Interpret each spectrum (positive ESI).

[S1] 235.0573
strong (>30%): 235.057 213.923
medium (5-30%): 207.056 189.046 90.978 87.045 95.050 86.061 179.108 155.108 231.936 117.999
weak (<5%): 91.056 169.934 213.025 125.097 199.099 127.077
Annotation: Ion formula probably C10H12NaO5+. A better scan would help confirm this. RT = 60 s

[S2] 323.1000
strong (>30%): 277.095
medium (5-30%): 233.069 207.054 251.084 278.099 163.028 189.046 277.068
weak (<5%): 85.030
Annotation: Reads as metal adduct ion. (p = 0.51). RT = 60 s

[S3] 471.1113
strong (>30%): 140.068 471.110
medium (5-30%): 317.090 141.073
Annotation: Composition C18H24NaO13+; not identified further. Another ion of the same compound would help confirm this. Much of the strong signal is not assigned to this ion. RT = 62 s

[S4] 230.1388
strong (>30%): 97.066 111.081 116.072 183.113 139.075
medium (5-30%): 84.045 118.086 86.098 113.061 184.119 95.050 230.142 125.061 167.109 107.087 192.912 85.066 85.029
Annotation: Neutral losses: C3H9NO2 to 139.075. Composition C11H20NO4+; not identified further. A better scan would help confirm this. RT = 62 s

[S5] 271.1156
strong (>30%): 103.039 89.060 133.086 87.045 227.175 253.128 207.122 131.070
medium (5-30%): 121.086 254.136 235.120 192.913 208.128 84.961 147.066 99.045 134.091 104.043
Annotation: Probably not a sample metabolite as such: magnesium adduct ion, MgC13H20O3Na+. (p = 0.53). RT = 63 s

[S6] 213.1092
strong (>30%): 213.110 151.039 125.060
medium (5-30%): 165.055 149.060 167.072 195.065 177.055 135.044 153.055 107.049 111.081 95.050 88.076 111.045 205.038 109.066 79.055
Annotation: Ion formula probably C9H18NaO4+. This spectrum alone may not be enough to confirm it. RT = 63 s

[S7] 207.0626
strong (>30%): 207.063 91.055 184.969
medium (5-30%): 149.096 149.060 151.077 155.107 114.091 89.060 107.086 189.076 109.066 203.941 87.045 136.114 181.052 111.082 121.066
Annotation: Composition C9H12NaO4+; not identified further. Another ion of the same compound would help confirm this. RT = 64 s

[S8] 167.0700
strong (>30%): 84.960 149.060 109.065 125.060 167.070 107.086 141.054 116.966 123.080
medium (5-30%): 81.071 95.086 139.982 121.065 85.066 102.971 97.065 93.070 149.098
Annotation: Neutral losses: H2O to 149.060, C2H2O to 125.060, CO2 to 123.080, CH2O2 to 121.065. Main product ions: 149.060 C9H9O2+, 141.054 C7H9O3+, 125.060 C7H9O2+, 109.065 C7H9O+. Composition C9H11O3+; not identified further. May be an in-source fragment. (p = 1.00). RT = 67 s

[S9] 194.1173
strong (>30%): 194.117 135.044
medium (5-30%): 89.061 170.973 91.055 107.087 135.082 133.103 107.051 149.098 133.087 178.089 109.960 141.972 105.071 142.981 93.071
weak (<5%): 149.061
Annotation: Neutral losses: C3H9N to 135.044. Peaks explained: 135.044 C8H7O2+, 91.055 C7H7+. Composition C11H16NO2+; not identified further. RT = 68 s

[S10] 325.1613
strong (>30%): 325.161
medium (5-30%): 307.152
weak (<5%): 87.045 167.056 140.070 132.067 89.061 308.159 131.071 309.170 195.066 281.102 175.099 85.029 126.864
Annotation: Neutral losses: H2O to 307.152. Ion formula probably C15H26NaO6+. A better scan would help confirm this. (p = 0.73). RT = 69 s

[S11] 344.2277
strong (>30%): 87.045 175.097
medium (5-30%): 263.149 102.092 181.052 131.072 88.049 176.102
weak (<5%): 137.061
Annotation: [M+NH4]+ of C14H30O8, probably heptaethylene glycol, OCCOCCOCCOCCOCCOCCOCCO. A better scan would help confirm this. (p = 0.72). RT = 70 s.
Candidates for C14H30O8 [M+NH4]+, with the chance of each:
  heptaethylene glycol, OCCOCCOCCOCCOCCOCCOCCO: 72%
  not listed: 28%

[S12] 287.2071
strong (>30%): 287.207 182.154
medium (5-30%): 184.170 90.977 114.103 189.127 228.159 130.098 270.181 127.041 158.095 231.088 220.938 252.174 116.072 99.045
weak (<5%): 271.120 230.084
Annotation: Neutral losses: NH3 to 270.181. By mass alone: 130.098 C5H12N3O+, 114.103 C5H12N3+. RT = 70 s

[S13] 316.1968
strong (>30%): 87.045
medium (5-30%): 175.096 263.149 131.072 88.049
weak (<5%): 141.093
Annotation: Ion formula probably C12H30NO8+. Another ion of the same compound would help confirm this. (p = 0.59). RT = 71 s

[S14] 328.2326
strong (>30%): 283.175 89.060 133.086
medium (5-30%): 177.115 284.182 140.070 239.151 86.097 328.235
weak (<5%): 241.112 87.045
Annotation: Neutral losses: C2H7N to 283.175. Main product ions: 283.175 C12H27O7+, 133.086 C6H13O3+, 89.060 C4H9O2+. Ion formula probably C14H34NO7+. (p = 0.90). RT = 72 s

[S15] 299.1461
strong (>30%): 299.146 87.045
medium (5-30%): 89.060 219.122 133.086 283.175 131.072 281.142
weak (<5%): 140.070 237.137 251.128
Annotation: Ion C13H24NaO6+, likely [M+Na]+ of C13H24O6; structure open. A better scan would help confirm this. (p = 0.87). RT = 72 s

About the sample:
Listed for the study as a whole: Homo sapiens, environmental samples
Instrument: Orbitrap (Q-Exactive)
Preparation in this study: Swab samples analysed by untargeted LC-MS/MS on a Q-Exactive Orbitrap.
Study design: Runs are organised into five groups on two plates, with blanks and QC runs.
Material: swab
Repository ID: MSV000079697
